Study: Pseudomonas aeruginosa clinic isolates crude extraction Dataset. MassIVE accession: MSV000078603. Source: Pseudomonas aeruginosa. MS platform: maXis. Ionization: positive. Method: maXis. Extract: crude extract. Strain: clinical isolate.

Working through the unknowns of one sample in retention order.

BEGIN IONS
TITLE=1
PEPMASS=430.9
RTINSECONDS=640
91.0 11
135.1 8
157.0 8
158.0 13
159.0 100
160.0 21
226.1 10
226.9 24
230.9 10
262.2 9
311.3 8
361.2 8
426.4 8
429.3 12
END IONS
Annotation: Likely inorganic or metal-containing ion. This scan alone may not settle the call.

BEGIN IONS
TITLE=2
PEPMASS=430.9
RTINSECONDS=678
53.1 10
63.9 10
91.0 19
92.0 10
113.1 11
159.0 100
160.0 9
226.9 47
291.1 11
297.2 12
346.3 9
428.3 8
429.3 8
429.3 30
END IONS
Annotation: Likely inorganic or metal-containing ion.

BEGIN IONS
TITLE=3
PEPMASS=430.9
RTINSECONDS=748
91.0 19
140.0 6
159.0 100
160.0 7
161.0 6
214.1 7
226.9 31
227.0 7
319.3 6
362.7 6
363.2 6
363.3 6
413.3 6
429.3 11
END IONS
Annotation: Likely inorganic or metal-containing ion.

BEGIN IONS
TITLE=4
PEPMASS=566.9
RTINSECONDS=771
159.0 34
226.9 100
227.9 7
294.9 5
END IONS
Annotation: Likely inorganic or metal-containing ion.

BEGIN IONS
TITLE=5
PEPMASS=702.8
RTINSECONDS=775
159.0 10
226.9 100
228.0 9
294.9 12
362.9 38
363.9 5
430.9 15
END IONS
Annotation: Probably not a sample metabolite as such: salt cluster ion, C7H14O21P2Na9+.

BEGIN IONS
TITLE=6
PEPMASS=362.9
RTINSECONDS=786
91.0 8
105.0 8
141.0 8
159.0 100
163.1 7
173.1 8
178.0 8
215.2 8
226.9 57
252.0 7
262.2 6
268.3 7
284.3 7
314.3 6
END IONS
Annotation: Likely inorganic or metal-containing ion. This scan alone may not settle the call.

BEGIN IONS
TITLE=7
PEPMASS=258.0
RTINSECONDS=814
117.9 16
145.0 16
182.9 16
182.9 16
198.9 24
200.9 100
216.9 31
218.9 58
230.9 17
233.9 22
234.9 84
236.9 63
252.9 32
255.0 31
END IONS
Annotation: Likely inorganic or metal-containing ion.

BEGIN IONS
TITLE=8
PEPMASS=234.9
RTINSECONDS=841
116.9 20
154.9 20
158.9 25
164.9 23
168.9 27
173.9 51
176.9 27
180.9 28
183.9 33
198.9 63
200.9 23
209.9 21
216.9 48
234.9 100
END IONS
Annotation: Likely inorganic or metal-containing ion.
